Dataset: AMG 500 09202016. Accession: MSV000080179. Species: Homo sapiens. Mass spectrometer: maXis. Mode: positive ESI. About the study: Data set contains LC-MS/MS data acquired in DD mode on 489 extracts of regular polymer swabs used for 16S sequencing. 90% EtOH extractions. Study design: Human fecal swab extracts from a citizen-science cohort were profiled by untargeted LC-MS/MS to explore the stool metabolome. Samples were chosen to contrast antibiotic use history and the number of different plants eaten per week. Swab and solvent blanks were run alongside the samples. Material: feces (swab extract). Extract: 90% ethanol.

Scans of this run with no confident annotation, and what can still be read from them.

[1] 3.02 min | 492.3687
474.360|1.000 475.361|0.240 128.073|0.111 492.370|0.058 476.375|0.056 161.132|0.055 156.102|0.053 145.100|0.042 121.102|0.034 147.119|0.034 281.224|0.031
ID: Losses from the precursor: H2O to 474.360. Assigned ions: 474.360 C29H48NO4+, 156.102 C8H14NO2+. Ion C29H50NO5+, likely [M+H]+ of C29H49NO5; structure open. Likely class: Steroids and steroid derivatives. Confidence 0.88.

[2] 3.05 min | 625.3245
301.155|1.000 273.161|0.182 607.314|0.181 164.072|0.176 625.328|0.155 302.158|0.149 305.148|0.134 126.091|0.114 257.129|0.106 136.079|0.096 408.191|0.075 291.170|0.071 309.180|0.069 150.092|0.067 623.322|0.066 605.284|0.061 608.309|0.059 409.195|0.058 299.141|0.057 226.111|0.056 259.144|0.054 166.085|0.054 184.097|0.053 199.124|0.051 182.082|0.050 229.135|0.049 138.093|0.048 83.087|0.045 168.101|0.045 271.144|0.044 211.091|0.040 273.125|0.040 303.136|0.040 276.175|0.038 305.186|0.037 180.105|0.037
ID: Losses from the precursor: H2O to 607.314. Tentative composition C33H45N4O8+. This ion alone may not settle the call. Confidence 0.70.

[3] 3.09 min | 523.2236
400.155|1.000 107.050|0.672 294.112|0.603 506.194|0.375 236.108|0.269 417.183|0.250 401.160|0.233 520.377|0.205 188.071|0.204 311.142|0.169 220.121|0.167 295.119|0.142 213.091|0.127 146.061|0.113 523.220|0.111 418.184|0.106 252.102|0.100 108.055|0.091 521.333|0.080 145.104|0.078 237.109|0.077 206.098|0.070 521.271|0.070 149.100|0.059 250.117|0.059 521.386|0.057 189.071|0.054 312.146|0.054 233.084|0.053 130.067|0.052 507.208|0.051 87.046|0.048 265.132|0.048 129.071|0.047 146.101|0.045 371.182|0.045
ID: Ion C32H31N2O5+, likely [M+H]+ of C32H30N2O5; structure open. Confidence 0.88.

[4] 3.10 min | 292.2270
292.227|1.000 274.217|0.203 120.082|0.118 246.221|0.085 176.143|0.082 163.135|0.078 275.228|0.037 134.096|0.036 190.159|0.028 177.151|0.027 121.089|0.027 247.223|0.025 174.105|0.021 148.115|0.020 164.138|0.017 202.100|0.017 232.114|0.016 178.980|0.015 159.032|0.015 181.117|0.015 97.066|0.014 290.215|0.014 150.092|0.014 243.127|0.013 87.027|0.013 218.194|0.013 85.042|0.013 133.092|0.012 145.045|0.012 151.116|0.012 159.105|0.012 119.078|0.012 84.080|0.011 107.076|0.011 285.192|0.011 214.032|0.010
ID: Losses from the precursor: H2O to 274.217, CH2O2 to 246.221. Low-mass fragments fit 120.082 C8H10N+, 97.066 C6H9O+. Possible markers: 120.082 (phenylalanine immonium). No confident formula. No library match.

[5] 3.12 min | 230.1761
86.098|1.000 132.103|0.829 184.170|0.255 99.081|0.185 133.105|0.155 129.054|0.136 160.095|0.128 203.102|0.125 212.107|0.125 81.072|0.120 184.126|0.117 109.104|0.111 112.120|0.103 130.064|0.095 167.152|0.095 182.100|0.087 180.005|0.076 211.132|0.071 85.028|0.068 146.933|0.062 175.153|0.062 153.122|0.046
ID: Losses from the precursor: CH2O2 to 184.170. Tentative composition C12H24NO3+. A better scan would help confirm this. Confidence 0.63.

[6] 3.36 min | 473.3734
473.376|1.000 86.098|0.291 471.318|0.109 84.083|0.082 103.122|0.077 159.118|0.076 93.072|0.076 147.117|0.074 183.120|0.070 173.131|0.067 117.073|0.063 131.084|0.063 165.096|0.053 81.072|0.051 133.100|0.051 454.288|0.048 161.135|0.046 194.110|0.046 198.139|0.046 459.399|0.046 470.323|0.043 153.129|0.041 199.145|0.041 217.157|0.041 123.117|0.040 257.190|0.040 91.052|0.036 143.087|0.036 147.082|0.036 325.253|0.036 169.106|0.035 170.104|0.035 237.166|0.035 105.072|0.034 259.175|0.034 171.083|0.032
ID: Low-mass fragments fit 159.118 C12H15+, 153.129 C10H17O+, 147.117 C11H15+. No confident formula. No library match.

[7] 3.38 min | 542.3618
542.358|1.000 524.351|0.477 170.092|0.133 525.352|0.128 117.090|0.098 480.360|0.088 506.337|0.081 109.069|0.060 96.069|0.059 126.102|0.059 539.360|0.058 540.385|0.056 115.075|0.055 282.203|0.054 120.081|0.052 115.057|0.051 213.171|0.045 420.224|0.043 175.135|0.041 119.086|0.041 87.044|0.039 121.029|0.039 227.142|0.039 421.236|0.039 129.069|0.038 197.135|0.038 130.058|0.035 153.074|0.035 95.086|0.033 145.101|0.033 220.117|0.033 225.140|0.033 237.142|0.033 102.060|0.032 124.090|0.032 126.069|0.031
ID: Losses from the precursor: H2O to 524.351. Low-mass fragments fit 120.081 C8H10N+, 119.086 C9H11+, 87.044 C4H7O2+. No confident formula. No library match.

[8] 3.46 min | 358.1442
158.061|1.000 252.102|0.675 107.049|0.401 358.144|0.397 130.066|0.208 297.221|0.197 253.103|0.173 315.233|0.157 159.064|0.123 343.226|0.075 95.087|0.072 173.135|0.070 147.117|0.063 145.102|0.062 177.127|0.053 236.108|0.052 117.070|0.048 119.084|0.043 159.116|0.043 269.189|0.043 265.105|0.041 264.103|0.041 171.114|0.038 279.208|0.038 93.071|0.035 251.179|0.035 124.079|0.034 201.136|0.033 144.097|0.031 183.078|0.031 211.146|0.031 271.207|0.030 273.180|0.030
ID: Ion C23H20NO3+, likely [M+H]+ of C23H19NO3; structure open. Confidence 0.79.

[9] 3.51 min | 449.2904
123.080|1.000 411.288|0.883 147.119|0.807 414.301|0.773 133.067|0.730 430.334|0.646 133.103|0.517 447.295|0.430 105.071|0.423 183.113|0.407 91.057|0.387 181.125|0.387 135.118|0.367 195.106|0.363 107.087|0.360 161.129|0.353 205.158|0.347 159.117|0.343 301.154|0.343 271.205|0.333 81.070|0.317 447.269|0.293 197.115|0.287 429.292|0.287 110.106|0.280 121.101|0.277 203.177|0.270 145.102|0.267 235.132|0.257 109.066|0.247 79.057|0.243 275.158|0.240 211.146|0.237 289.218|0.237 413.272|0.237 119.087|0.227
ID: Losses from the precursor: 2 H2O to 413.272. Low-mass fragments fit 159.117 C12H15+, 135.118 C10H15+, 105.071 C8H9+. No confident formula. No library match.

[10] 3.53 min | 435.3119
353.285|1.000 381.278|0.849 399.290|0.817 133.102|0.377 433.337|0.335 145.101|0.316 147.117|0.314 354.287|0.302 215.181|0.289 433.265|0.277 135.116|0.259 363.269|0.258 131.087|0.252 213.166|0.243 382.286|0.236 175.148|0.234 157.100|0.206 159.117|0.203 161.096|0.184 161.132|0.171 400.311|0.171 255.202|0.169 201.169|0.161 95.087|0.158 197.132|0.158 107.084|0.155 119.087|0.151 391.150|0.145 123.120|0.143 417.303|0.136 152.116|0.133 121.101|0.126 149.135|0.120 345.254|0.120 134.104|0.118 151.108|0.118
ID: Losses from the precursor: H2O to 417.303. Tentative composition C26H43O5+. A better scan would help confirm this.

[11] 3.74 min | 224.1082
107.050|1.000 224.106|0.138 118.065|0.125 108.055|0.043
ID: Ion C15H14NO+, likely [M+H]+ of C15H13NO; structure open. Confidence 0.79.

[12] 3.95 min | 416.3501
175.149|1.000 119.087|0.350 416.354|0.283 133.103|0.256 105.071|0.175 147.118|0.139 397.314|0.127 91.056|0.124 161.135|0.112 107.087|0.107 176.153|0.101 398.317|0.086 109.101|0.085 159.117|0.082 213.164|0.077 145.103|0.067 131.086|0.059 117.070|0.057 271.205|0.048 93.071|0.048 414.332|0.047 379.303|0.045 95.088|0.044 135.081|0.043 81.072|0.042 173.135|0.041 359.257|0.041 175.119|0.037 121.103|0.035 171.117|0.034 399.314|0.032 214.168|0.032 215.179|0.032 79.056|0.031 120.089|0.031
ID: Low-mass fragments fit 133.103 C10H13+, 119.087 C9H11+, 105.071 C8H9+. Formula candidates: C22H46N3O4+ (79% of fragment height). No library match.

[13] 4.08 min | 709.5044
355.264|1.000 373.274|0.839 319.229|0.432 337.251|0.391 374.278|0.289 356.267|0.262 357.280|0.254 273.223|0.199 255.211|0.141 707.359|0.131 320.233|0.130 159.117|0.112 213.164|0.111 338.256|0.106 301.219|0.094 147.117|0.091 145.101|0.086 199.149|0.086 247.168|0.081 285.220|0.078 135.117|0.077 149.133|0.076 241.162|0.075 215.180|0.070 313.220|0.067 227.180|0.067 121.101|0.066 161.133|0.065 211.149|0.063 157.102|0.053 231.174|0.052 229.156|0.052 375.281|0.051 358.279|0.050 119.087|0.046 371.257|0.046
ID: Low-mass fragments fit 159.117 C12H15+, 147.117 C11H15+, 135.117 C10H15+. No confident formula. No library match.

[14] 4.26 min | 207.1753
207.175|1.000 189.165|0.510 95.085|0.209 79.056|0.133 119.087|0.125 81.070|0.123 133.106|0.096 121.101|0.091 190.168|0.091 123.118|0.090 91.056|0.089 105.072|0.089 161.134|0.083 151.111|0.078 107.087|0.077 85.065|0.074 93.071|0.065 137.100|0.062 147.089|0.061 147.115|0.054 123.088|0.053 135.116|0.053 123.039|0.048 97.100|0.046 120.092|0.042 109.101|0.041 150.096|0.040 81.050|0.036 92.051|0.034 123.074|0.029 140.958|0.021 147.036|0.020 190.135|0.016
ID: Losses from the precursor: H2O to 189.165, C2H6O to 161.134. Ion C14H23O+, likely [M+H]+ of C14H22O; structure open. A better scan would help confirm this. Confidence 0.81.
Ranked candidates for C14H22O [M+H]+: CC(=O)C(C)=CC1C(C)=CCCC1(C)C 32% | CC1CCC(O)C2=CCC3C(C21)C3(C)C 8% | 6,10,10-trimethyl-11-oxatricyclo[7.2.1.01,6]dodec-2-ene, CC1(C)OC23C=CCCC2(C)CCC1C3 8% | something else 52%

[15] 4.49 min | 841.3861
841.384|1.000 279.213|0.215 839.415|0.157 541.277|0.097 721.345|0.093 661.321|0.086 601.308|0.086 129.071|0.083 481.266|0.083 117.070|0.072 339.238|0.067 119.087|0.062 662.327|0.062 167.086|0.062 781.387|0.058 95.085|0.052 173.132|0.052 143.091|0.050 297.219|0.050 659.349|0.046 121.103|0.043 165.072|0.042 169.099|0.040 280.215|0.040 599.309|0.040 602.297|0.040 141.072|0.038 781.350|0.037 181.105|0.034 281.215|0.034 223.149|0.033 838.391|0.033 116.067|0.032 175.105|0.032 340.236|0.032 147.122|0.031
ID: Losses from the precursor: C6H12O6 to 661.321. Tentative composition C39H62NaO18+. Confidence 0.58.

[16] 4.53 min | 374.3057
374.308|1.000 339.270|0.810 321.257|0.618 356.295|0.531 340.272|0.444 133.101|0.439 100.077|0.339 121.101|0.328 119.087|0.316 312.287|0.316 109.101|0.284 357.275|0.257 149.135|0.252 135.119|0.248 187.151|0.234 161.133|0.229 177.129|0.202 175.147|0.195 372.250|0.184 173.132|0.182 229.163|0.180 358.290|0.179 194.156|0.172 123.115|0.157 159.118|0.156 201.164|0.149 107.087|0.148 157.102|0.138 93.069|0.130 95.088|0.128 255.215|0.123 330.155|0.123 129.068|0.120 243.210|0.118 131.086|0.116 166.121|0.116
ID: Losses from the precursor: H2O to 356.295, H2O + NH3 to 339.270. Peaks explained: 356.295 C24H38NO+, 339.270 C24H35O+. The ion is C24H40NO2+.
